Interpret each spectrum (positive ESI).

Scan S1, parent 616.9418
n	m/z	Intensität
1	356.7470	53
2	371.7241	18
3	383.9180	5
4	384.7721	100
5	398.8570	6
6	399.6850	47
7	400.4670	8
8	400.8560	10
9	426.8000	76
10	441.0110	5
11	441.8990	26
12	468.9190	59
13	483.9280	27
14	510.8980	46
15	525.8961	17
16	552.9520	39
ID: Likely inorganic or metal-containing ion. RT = 20.3 min

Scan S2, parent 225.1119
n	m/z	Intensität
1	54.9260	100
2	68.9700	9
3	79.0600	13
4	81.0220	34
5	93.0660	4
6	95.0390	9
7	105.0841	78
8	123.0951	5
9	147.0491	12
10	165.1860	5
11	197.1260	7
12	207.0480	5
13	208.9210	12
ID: The ion is C12H17O4+. A better scan would help confirm this. RT = 20.3 min

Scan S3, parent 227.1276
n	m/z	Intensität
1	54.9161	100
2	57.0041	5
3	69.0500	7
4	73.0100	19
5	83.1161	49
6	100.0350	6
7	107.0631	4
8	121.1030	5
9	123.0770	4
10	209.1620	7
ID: The ion is C12H19O4+. A better scan would help confirm this. Some main peaks are unassigned, so the spectrum may be mixed. RT = 20.3 min

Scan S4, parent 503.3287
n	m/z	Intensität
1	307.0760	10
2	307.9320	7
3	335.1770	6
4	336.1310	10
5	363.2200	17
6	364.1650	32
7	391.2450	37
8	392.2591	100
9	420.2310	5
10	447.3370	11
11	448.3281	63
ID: The ion is C30H48O4P+. A better scan would help confirm this. Some main peaks are unassigned, so the spectrum may be mixed. RT = 20.3 min

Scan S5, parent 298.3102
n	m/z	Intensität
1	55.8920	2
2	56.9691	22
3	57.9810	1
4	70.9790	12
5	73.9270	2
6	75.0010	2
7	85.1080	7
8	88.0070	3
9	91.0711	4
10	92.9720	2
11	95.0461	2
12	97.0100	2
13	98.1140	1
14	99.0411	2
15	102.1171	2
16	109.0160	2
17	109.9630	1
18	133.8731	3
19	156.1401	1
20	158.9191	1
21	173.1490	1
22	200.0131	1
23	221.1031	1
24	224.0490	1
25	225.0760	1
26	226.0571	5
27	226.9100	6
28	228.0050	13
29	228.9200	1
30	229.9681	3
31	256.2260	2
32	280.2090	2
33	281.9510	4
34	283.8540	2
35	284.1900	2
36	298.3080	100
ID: Best ion formula, uncertain: C19H40NO+. RT = 20.3 min

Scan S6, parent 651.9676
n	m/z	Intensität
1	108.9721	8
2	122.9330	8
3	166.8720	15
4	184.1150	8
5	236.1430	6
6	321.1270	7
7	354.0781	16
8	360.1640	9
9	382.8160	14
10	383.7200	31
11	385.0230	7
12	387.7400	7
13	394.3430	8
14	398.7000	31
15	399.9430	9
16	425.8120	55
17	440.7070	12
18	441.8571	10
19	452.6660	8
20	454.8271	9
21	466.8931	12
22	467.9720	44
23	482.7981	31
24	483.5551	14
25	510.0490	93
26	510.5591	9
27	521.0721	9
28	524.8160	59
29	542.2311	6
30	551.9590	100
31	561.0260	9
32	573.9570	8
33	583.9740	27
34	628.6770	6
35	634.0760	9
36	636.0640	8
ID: Likely inorganic or metal-containing ion. RT = 20.3 min

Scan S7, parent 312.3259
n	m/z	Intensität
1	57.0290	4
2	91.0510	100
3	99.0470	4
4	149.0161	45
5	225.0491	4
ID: Best ion formula, uncertain: C20H42NO+. A better scan would help confirm this. Some main peaks are unassigned, so the spectrum may be mixed. RT = 20.3 min

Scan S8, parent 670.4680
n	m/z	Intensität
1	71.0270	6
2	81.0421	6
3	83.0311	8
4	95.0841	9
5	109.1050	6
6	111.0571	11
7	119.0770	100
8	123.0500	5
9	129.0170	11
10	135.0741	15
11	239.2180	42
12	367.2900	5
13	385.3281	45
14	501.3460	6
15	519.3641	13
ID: Best ion formula, uncertain: C40H64NO7+. A better scan would help confirm this. Some main peaks are unassigned, so the spectrum may be mixed. RT = 20.3 min

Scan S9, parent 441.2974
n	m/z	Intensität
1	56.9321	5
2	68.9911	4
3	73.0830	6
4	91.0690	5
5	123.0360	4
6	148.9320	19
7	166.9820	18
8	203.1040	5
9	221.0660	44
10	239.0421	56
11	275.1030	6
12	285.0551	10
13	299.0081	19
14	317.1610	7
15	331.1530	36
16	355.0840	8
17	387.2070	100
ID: The ion is C26H42NaO4+. This ion alone may not settle the call. Some main peaks are unassigned, so the spectrum may be mixed. RT = 20.3 min

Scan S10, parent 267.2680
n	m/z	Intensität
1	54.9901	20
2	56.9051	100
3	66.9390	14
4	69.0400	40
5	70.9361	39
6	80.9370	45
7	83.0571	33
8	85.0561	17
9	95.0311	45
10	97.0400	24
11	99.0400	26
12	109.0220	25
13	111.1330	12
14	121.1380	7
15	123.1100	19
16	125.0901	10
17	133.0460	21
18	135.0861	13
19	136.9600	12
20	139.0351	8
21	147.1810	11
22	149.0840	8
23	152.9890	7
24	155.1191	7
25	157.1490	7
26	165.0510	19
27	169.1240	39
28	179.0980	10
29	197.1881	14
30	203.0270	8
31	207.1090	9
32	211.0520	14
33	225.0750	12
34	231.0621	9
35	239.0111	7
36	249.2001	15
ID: The ion is C18H35O+. A better scan would help confirm this. Some main peaks are unassigned, so the spectrum may be mixed. RT = 20.3 min

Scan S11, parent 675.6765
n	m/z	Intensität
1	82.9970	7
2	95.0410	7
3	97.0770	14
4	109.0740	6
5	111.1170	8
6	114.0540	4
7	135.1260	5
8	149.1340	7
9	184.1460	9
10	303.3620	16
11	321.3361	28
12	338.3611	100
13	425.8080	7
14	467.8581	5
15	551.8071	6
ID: The ion is C44H87N2O2+. A better scan would help confirm this. RT = 20.4 min

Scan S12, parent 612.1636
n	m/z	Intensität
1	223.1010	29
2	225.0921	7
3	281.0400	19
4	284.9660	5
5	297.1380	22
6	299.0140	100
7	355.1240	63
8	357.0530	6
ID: Likely siloxane background ion. A better scan would help confirm this. RT = 20.4 min

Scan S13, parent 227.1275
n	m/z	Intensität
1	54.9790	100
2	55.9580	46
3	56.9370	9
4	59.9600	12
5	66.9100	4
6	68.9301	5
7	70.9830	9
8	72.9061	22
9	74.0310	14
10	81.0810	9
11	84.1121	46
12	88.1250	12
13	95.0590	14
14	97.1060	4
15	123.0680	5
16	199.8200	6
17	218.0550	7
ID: The ion is C12H19O4+. A better scan would help confirm this. Some main peaks are unassigned, so the spectrum may be mixed. RT = 20.4 min

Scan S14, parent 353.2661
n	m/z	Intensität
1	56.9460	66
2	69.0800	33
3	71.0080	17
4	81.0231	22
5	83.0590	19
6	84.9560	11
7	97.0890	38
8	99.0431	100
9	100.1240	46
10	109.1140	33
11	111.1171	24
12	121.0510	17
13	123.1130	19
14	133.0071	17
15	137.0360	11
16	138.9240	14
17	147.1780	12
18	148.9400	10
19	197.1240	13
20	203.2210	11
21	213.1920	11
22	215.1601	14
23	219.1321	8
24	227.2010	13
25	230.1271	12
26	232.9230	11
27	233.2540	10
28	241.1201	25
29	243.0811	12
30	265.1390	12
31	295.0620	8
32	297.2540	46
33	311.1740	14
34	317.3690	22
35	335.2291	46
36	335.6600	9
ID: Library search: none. No formula scored well. RT = 20.4 min

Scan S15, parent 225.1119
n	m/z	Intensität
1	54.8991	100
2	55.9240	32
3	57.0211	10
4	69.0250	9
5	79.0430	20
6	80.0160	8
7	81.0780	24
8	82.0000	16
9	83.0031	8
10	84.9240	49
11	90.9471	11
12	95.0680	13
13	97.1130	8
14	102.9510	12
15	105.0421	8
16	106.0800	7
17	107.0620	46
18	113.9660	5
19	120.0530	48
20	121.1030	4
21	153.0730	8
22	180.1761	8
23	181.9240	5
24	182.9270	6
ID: The ion is C12H17O4+. A better scan would help confirm this. Some main peaks are unassigned, so the spectrum may be mixed. RT = 20.4 min

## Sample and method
Organism or sample type: Homo sapiens
Instrument: Orbitrap Eclipse
Material: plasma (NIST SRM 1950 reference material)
Method: MS/MS in quadrupole linear ion trap
Study: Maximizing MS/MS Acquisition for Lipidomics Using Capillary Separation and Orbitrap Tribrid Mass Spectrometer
Keywords: lipidomics, nanoLC, tribrid instrument
